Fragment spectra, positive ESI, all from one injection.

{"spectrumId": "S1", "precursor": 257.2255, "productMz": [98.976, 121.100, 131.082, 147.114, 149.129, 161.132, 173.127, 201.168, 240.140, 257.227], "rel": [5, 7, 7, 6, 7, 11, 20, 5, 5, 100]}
Composition C19H29+; not identified further. This scan alone may not settle the call. Elutes at 10.9 min.

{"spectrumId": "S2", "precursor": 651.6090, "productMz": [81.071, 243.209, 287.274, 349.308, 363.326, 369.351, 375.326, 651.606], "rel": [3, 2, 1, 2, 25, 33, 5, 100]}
Tentatively the lipid CE 18:1 (C45H78O2, [M+H]+). Elutes at 10.9 min.
Peak assignments: 287.274 C21H35+; 363.326 C24H43O2+; 369.351 C27H45+; 375.326 C25H43O2+; 651.606 C45H79O2+ precursor

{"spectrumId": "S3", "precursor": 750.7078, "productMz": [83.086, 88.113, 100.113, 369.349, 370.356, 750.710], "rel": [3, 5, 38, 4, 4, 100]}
Small ions: 100.113 C6H14N+, 83.086 C6H11+. Elutes at 10.9 min.

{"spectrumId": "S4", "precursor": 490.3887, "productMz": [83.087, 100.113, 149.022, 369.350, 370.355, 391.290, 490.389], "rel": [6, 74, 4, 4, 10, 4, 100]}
Composition C30H52NO4+; not identified further. This scan alone may not settle the call. Elutes at 11.0 min.

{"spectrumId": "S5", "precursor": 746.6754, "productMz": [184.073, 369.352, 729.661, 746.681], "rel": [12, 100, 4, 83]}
Candidate ion formulas, none certain: C46H88N3O4+, score 0.09. Elutes at 11.0 min.

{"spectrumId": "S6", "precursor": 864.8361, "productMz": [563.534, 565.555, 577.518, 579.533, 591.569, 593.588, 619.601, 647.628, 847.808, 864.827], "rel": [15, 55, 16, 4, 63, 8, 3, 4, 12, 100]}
Neutral losses: NH3 to 847.808. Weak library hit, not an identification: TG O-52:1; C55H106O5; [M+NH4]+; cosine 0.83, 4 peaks. Elutes at 11.1 min.

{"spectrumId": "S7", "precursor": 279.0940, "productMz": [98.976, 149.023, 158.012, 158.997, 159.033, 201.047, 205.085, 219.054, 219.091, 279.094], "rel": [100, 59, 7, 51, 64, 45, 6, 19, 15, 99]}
Composition C18H16OP+; not identified further. Much of the strong signal is not assigned to this ion. Elutes at 11.3 min.

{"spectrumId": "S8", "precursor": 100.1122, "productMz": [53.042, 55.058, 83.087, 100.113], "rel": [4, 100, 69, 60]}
Composition C6H14N+; not identified further. May be an in-source fragment. Elutes at 11.3 min.

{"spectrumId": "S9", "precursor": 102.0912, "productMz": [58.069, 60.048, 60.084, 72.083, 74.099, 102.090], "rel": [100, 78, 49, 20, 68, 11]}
Ion formula probably C5H12NO+. Elutes at 11.3 min.

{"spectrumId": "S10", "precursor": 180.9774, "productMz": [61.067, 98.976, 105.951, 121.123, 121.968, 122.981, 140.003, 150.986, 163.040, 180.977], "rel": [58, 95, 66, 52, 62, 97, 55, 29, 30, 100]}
Likely inorganic or metal-containing ion. This scan alone may not settle the call. Elutes at 11.3 min.

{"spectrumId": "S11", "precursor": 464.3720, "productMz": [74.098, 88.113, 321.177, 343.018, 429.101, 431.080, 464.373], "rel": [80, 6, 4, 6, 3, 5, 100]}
Ion formula probably C28H50NO4+. This scan alone may not settle the call. Elutes at 11.5 min.

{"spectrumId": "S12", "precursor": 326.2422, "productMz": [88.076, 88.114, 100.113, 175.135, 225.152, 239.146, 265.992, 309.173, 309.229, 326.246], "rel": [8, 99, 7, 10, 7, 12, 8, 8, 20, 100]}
Small ions: 88.076 C4H10NO+. Elutes at 12.2 min.

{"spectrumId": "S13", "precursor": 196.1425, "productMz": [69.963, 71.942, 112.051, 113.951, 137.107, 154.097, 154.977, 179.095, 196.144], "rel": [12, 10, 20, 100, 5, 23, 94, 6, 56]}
Neutral losses: C3H6 to 154.097. Small ions: 154.097 C7H12N3O+. Elutes at 12.3 min.

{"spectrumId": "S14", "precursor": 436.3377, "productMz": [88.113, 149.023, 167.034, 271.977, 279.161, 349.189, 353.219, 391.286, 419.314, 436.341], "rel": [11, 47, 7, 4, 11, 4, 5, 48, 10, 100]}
Small ions: 88.113 C5H14N+. Elutes at 12.8 min.

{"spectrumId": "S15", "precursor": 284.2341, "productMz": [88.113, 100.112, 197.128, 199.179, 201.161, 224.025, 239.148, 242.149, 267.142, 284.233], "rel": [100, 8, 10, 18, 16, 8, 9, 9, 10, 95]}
Small ions: 100.112 C6H14N+, 88.113 C5H14N+. Elutes at 12.9 min.

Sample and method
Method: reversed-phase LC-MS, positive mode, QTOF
Run type: pooled QC
Project: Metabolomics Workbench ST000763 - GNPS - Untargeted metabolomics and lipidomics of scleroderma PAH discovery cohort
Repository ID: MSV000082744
